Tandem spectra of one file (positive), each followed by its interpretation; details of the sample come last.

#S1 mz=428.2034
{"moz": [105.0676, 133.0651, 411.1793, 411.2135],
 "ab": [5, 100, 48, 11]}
Best ion formula, uncertain: C24H30NO6+. Another ion of the same compound would help confirm this. Observed at 1.2 min.
Annotated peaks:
- 411.1793: C24H27O6+
- 133.0651: C9H9O+

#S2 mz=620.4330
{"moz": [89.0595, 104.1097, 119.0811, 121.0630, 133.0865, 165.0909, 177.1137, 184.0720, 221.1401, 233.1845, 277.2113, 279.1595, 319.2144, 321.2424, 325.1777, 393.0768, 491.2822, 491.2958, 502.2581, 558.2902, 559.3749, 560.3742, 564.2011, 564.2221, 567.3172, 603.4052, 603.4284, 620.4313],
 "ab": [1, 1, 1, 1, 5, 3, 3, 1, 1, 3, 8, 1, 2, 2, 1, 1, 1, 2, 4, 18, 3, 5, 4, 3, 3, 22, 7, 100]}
Best ion formula, uncertain: C32H62NO10+. A better scan would help confirm this. Observed at 1.2 min.

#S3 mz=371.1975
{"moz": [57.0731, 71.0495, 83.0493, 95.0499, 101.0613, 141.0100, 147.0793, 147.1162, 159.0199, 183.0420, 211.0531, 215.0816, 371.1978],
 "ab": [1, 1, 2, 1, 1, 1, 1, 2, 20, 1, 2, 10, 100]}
Reads as metal adduct ion. Observed at 1.3 min.

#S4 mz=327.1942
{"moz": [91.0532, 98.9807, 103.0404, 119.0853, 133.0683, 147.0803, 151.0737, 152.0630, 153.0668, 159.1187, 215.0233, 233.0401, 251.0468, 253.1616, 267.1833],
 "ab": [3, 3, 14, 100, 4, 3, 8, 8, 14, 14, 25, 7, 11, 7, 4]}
Best ion formula, uncertain: C21H27O3+. The call may need more than this one scan. Observed at 1.2 min.
Ranked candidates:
- 0.12 COC(=O)C1(C)CCCC2(C)C1=CC(=O)c1cc(C(C)C)ccc12 as [M+H]+
- 0.08 COC(=O)C1(C)CCCC2(C)c3ccc(C(C)C)cc3C(=O)C(O)C12 as [M+H-H2O]+
- 0.80 none of these
Annotated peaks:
- 119.0853: C9H11+

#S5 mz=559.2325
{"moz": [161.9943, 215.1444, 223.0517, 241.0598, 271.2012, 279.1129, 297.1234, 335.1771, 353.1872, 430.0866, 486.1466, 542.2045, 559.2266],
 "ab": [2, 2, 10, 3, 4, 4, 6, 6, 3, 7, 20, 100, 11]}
Candidate ion formulas, none certain: C34H31N4O4+, score 0.11. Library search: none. Observed at 1.4 min.

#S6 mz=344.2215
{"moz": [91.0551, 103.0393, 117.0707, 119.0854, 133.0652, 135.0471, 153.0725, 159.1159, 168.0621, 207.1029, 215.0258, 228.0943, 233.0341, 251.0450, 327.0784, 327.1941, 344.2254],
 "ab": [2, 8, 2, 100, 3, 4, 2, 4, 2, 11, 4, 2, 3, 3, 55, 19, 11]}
Fragments with one fitting formula: 119.0854 C9H11+, 103.0393 C4H7O3+. No formula scored well. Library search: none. Observed at 1.2 min.

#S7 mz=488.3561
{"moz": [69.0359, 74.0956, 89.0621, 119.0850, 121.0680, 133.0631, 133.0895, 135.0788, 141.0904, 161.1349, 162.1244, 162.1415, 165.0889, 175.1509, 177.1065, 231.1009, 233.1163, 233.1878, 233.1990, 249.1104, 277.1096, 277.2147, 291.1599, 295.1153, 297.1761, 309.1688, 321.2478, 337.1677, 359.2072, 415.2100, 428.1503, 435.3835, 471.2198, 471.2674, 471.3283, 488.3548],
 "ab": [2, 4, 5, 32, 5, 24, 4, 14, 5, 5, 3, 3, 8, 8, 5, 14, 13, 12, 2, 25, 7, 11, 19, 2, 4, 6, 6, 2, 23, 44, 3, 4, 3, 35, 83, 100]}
[M+NH4]+ of C26H46O7; best candidate, uncertain: CC(C)(C)CC(C)(C)c1ccc(OCCOCCOCCOCCOCCOCCO)cc1. A better scan would help confirm this. Observed at 1.2 min.
Ranked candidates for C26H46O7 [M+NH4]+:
- 0.66 CC(C)(C)CC(C)(C)c1ccc(OCCOCCOCCOCCOCCOCCO)cc1
- 0.34 none of these
Annotated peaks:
- 488.3548: C26H50NO7+ (precursor)
- 471.3283: C26H47O7+
- 359.2072: C18H31O7+
- 249.1104: C14H17O4+
- 233.1163: C14H17O3+
- 231.1009: C14H15O3+
- 141.0904: C8H13O2+
- 119.0850: C9H11+

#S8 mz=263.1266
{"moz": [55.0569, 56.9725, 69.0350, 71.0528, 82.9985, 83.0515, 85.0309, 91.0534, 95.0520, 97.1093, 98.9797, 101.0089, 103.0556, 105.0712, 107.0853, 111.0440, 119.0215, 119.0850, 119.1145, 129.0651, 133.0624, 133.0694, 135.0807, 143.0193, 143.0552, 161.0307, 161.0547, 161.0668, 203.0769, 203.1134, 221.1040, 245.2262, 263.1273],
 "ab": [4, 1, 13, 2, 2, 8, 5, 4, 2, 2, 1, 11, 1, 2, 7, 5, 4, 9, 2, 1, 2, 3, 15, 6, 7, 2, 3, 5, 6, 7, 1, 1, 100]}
Best ion formula, uncertain: C15H19O4+. The call may need more than this one scan. Observed at 1.2 min.

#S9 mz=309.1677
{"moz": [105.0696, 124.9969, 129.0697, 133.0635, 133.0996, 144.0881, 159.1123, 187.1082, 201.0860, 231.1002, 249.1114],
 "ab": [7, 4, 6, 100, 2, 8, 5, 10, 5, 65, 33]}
Best ion formula, uncertain: C17H25O5+. Observed at 1.3 min.
Annotated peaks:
- 249.1114: C14H17O4+
- 231.1002: C14H15O3+
- 133.0635: C9H9O+
- 129.0697: C10H9+
- 105.0696: C8H9+

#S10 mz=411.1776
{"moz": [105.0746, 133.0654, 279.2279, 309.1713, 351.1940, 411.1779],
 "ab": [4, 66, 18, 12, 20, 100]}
Best ion formula, uncertain: C24H27O6+. Observed at 1.3 min.
Annotated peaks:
- 411.1779: C24H27O6+ (precursor)
- 133.0654: C9H9O+

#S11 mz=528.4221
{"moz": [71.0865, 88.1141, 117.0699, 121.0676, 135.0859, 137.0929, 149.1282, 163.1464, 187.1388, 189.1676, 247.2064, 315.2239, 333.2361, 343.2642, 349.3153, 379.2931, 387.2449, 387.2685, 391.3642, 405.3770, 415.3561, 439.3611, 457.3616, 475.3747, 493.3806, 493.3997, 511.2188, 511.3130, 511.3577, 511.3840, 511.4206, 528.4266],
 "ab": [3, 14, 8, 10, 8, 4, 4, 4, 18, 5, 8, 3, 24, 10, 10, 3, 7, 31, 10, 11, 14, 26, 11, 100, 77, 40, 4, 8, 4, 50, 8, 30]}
Best ion formula, uncertain: C30H58NO6+. Observed at 1.2 min.

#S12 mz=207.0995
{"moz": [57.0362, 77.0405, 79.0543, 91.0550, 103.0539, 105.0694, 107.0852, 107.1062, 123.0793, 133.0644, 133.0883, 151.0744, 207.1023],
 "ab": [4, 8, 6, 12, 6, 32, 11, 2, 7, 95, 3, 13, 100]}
Best ion formula, uncertain: C12H15O3+. A better scan would help confirm this. Observed at 1.2 min.
Annotated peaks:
- 207.1023: C12H15O3+ (precursor)
- 151.0744: C9H11O2+
- 133.0644: C9H9O+
- 123.0793: C8H11O+
- 107.0852: C8H11+
- 105.0694: C8H9+
- 103.0539: C8H7+
- 91.0550: C7H7+
- 79.0543: C6H7+

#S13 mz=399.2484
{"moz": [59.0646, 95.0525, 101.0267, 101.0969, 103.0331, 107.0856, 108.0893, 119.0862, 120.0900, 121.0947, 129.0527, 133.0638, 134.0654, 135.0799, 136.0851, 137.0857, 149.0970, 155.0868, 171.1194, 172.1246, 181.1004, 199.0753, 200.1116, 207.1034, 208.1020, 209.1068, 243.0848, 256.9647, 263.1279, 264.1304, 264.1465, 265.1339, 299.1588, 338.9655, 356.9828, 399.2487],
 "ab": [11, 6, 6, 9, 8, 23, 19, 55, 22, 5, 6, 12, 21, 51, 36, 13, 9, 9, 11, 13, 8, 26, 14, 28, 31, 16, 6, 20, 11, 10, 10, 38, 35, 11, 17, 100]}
Best ion formula, uncertain: C18H40O7P+. A better scan would help confirm this. Observed at 1.2 min.

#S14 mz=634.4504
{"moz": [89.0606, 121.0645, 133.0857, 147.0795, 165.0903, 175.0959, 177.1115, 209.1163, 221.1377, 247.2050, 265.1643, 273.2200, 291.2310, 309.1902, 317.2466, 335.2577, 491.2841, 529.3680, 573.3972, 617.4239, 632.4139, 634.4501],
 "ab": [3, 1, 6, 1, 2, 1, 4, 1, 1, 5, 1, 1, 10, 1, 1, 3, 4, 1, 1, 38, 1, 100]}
[M+NH4]+ of C33H60O10; best candidate, uncertain: Nonoxynol-9, CCCCCCCCCc1ccc(OCCOCCOCCOCCOCCOCCOCCOCCOCCO)cc1. Observed at 1.5 min.
Ranked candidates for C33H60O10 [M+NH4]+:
- 0.64 Nonoxynol-9, CCCCCCCCCc1ccc(OCCOCCOCCOCCOCCOCCOCCOCCOCCO)cc1
- 0.07 CCC(C)CCC(CC)c1ccc(OCCOCCOCCOCCOCCOCCOCCOCCOCCO)cc1
- 0.06 CCC(C)CC(C)(CC)c1ccc(OCCOCCOCCOCCOCCOCCOCCOCCOCCO)cc1
- 0.04 CCCCCCC(C)(C)c1ccc(OCCOCCOCCOCCOCCOCCOCCOCCOCCO)cc1
- 0.19 none of these
Annotated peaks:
- 634.4501: C33H64NO10+ (precursor)
- 617.4239: C33H61O10+
- 491.2841: C24H43O10+
- 335.2577: C21H35O3+
- 291.2310: C19H31O2+
- 247.2050: C17H27O+
- 177.1115: C8H17O4+
- 165.0903: C10H13O2+
- 133.0857: C6H13O3+
- 89.0606: C4H9O2+

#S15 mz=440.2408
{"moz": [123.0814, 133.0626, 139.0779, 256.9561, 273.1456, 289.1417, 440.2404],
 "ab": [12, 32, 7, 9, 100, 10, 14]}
Best ion formula, uncertain: C26H34NO5+. A better scan would help confirm this. Some main peaks are unassigned, so the spectrum may be mixed. Observed at 1.2 min.

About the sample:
Sample origin: Homo sapiens
This injection: clinical group: metabolic syndrome; time: visit 1; material: plasma
Title: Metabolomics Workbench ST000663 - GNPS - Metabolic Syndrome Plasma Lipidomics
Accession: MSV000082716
